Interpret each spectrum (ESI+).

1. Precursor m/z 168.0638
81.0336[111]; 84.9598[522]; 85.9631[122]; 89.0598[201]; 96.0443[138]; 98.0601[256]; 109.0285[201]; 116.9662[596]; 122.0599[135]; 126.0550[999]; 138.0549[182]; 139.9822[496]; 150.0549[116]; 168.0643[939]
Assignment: Small ions: 89.0598 C4H9O2+. Possible markers: 89.0598 (polyethylene glycol unit). No confident formula. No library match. Retention time: 106 s.

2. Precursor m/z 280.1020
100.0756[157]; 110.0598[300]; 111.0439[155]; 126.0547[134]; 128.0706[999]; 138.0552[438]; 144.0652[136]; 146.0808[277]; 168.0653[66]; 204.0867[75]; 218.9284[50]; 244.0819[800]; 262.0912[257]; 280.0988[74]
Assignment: Losses from the precursor: H2O to 262.0912, 2 H2O to 244.0819. Fragment formulas: 244.0819 C10H14NO6+, 138.0552 C7H8NO2+, 128.0706 C6H10NO2+, 110.0598 C6H8NO+. Tentative composition C10H18NO8+. Retention time: 118 s.

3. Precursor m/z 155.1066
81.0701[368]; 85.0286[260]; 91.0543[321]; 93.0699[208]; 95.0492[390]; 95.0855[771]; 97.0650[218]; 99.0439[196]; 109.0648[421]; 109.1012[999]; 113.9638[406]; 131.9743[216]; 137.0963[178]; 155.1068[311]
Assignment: Losses from the precursor: CH2O2 to 109.1012, C2H6O to 109.0648, C4H8 to 99.0439, C2H4O2 to 95.0855. Main product ions: 109.1012 C8H13+, 109.0648 C7H9O+, 95.0855 C7H11+. Likely formula C9H14O2 ([M+H]+, ion C9H15O2+). Retention time: 119 s.
Structure candidates for C9H14O2 [M+H]+, most likely first: 4-Oxo-2-nonenal, CCCCCC(=O)C=CC=O, p=6%; 5-pentyl-3H-furan-2-one, CCCCCC1=CCC(=O)O1, p=6%; 2-propan-2-ylcyclohexane-1,4-dione, CC(C)C1CC(=O)CCC1=O, p=3%; not listed, p=85%

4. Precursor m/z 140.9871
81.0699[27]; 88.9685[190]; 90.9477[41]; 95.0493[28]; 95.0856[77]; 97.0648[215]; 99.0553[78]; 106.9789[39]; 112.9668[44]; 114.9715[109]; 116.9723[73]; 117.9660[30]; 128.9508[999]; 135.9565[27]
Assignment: Likely inorganic or metal-containing ion. Retention time: 120 s.

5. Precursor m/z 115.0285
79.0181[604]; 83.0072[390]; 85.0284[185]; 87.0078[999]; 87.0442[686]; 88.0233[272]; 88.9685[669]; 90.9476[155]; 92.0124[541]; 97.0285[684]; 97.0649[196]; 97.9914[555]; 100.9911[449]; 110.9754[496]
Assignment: Small ions: 87.0078 C3H3O3+. No confident formula. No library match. Retention time: 121 s.

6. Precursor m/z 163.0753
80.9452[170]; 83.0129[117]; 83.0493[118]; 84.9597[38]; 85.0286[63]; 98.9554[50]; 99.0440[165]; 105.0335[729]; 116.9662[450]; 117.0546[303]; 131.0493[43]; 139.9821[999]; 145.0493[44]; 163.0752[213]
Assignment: Tentative composition C10H11O2+. May be an in-source fragment. Much of the strong signal is not assigned to this ion. Retention time: 122 s.

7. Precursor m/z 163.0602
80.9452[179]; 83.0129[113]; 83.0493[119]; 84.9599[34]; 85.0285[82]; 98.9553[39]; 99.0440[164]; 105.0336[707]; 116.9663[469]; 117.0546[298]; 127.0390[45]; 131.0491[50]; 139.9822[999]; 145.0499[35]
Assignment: Losses from the precursor: CH2O2 to 117.0546, CH2O2 + H2O to 99.0440. Ion formula C6H11O5+; adduct and structure open. Much of the strong signal is not assigned to this ion. Retention time: 123 s.

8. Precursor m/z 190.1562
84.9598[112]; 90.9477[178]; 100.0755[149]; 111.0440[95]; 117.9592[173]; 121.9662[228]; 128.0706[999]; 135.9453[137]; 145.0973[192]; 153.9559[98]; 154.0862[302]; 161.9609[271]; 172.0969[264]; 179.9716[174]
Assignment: Losses from the precursor: C2H7N to 145.0973. Small ions: 145.0973 C6H13N2O2+. No confident formula. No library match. Retention time: 123 s.

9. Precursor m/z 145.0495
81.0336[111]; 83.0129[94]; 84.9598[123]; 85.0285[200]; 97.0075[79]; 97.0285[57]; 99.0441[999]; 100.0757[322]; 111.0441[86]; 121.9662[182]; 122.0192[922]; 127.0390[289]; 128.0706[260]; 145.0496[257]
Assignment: Losses from the precursor: H2O to 127.0390, CH2O2 to 99.0441, C2H4O2 to 85.0285, CH2O2 + H2O to 81.0336. Ion formula C6H9O4+; adduct and structure open. This scan alone may not settle the call. Retention time: 124 s.

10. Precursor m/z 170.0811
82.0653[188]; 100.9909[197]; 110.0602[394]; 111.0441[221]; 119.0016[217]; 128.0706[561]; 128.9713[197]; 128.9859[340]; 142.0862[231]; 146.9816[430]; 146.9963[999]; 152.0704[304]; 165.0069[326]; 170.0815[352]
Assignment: Losses from the precursor: H2O to 152.0704, CO to 142.0862, C2H2O to 128.0706, C2H4O2 to 110.0602. Main product ions: 152.0704 C8H10NO2+, 142.0862 C7H12NO2+, 128.0706 C6H10NO2+, 110.0602 C6H8NO+. Likely formula C8H11NO3 ([M+H]+, ion C8H12NO3+). Retention time: 126 s.

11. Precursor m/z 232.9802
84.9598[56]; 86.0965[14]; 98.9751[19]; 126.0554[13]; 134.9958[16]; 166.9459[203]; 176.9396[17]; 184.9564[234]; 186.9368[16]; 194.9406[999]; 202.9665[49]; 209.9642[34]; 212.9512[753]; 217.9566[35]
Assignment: Likely inorganic or metal-containing ion. Retention time: 132 s.

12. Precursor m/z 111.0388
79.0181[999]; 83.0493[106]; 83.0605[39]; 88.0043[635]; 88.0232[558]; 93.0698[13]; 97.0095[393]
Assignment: No confident formula. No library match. Retention time: 133 s.

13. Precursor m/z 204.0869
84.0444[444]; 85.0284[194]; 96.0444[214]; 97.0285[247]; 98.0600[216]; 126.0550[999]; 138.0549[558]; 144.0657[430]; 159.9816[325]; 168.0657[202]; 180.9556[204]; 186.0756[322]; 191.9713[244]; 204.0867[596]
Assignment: Losses from the precursor: H2O to 186.0756, 2 H2O to 168.0657, C2H4O2 to 144.0657. Peaks explained: 138.0549 C7H8NO2+, 126.0550 C6H8NO2+, 84.0444 C4H6NO+. Tentatively N-acetylglucosamine, CC(=O)NC1C(O)OC(CO)C(O)C1O or a related isomer (C8H15NO6, [M+H-H2O]+). Likely class: Organooxygen compounds. Retention time: 134 s.

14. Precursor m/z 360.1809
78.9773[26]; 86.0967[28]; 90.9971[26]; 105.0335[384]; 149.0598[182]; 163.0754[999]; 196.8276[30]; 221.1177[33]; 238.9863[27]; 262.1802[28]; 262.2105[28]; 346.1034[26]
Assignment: Main product ions: 163.0754 C10H11O2+, 149.0598 C9H9O2+, 105.0335 C7H5O+. Tentatively Di(propylene glycol) dibenzoate, CC(COCC(C)OC(=O)c1ccccc1)OC(=O)c1ccccc1 or a related isomer (C20H22O5, [M+NH4]+). Likely class: Benzene and substituted derivatives. Retention time: 137 s.
Structure candidates for C20H22O5 [M+NH4]+, most likely first: Di(propylene glycol) dibenzoate, CC(COCC(C)OC(=O)c1ccccc1)OC(=O)c1ccccc1, p=37%; 2-(2-benzoyloxypropoxy)propyl benzoate, CC(COC(=O)c1ccccc1)OCC(C)OC(=O)c1ccccc1, p=16%; 2-(1-benzoyloxypropan-2-yloxy)propyl benzoate, CC(COC(=O)c1ccccc1)OC(C)COC(=O)c1ccccc1, p=10%; 3-(3-benzoyloxypropoxy)propyl benzoate, O=C(OCCCOCCCOC(=O)c1ccccc1)c1ccccc1, p=8%; not listed, p=29%

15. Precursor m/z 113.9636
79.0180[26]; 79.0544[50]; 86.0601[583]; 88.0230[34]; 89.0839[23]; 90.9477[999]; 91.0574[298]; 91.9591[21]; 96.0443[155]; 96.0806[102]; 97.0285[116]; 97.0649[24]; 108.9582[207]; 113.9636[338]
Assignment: No confident formula. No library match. Retention time: 139 s.

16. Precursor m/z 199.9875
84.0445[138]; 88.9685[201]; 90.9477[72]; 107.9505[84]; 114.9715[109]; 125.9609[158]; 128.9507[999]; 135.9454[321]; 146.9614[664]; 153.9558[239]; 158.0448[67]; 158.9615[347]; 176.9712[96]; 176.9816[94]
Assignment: Likely inorganic or metal-containing ion. Retention time: 145 s.

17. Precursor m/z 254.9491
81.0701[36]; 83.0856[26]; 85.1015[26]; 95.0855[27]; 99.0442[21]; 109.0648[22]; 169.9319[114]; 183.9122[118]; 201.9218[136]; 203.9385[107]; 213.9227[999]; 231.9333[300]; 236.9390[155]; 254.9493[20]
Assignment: Likely inorganic or metal-containing ion. Retention time: 147 s.

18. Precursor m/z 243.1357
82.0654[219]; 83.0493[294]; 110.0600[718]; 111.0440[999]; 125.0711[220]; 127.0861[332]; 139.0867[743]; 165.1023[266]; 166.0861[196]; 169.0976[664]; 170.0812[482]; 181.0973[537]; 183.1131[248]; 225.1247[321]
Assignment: Losses from the precursor: H2O to 225.1247. Small ions: 139.0867 C7H11N2O+, 125.0711 C6H9N2O+, 83.0493 C5H7O+, 82.0654 C5H8N+. No confident formula. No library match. Retention time: 152 s.

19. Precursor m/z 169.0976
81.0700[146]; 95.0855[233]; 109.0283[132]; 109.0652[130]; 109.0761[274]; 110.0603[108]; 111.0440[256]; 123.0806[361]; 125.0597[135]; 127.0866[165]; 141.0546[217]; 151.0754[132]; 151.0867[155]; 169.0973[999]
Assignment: Losses from the precursor: H2O to 151.0867, C2H2O to 127.0866, C2H4O2 to 109.0761. Ion formula C8H13N2O2+; adduct and structure open. Retention time: 154 s.

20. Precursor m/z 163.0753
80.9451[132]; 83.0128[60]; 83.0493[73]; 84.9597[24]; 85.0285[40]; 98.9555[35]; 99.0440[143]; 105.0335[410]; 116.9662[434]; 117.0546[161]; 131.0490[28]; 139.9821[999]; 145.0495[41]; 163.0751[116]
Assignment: Ion formula C10H11O2+; adduct and structure open. May be an in-source fragment. Much of the strong signal is not assigned to this ion. Retention time: 156 s.

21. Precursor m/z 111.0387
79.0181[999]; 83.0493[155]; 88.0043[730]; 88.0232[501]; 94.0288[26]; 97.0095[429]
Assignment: No confident formula. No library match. Retention time: 158 s.

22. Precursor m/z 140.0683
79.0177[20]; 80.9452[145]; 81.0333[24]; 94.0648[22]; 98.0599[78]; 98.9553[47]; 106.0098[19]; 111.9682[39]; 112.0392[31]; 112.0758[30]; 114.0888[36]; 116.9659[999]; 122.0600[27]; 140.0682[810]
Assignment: Likely inorganic or metal-containing ion. Retention time: 162 s.

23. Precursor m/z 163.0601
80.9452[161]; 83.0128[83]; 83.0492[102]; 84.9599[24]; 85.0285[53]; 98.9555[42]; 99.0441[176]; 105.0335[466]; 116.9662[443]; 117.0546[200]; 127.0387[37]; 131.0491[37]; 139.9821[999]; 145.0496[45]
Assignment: Losses from the precursor: CH2O2 to 117.0546, CH2O2 + H2O to 99.0441. Peaks explained: 145.0496 C6H9O4+, 117.0546 C5H9O3+, 99.0441 C5H7O2+, 85.0285 C4H5O2+, 83.0492 C5H7O+, 83.0128 C4H3O2+. Ion formula C6H11O5+; adduct and structure open. Much of the strong signal is not assigned to this ion. Retention time: 163 s.

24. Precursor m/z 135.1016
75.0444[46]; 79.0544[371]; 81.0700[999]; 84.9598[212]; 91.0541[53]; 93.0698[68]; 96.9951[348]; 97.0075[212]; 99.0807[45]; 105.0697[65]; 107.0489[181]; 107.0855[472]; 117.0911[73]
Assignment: Losses from the precursor: 3 H2O to 81.0700. Likely formula C6H14O3 ([M+H]+, ion C6H15O3+). Retention time: 165 s.

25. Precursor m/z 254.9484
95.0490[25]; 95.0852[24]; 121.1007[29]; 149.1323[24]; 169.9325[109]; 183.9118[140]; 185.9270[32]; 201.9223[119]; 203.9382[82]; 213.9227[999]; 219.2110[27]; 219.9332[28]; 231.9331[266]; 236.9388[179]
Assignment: Likely inorganic or metal-containing ion. Retention time: 189 s.

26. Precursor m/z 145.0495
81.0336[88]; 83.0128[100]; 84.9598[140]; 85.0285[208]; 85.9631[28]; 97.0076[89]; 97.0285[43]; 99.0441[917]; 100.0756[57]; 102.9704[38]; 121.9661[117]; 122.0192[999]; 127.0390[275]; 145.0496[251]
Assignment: Losses from the precursor: H2O to 127.0390, CH2O2 to 99.0441, C2H4O2 to 85.0285. Ion formula C6H9O4+; adduct and structure open. Retention time: 190 s.

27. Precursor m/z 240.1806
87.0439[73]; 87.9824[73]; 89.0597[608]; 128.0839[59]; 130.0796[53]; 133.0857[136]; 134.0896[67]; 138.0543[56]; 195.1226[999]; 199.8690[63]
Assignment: Losses from the precursor: C2H7N to 195.1226. Likely 3,6,9,12-Tetraoxatetradecan-1-ol, CCOCCOCCOCCOCCO (C10H22O5, [M+NH4]+). Likely class: Organooxygen compounds. Retention time: 191 s.
Structure candidates for C10H22O5 [M+NH4]+, most likely first: 3,6,9,12-Tetraoxatetradecan-1-ol, CCOCCOCCOCCOCCO, p=71%; not listed, p=29%

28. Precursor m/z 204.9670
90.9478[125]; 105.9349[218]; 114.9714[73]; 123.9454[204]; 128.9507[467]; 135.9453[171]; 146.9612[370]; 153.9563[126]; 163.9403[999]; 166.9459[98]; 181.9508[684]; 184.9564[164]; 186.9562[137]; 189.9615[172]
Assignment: Likely inorganic or metal-containing ion. Retention time: 193 s.

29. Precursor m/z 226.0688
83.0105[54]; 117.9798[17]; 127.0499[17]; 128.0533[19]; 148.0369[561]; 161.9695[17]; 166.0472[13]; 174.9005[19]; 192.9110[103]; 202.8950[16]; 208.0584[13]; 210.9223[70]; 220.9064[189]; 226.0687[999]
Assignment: Peaks explained: 148.0369 C6H7NNaO2+, 83.0105 C2H4NaO2+. Tentative composition C8H13NNaO5+. Retention time: 198 s.
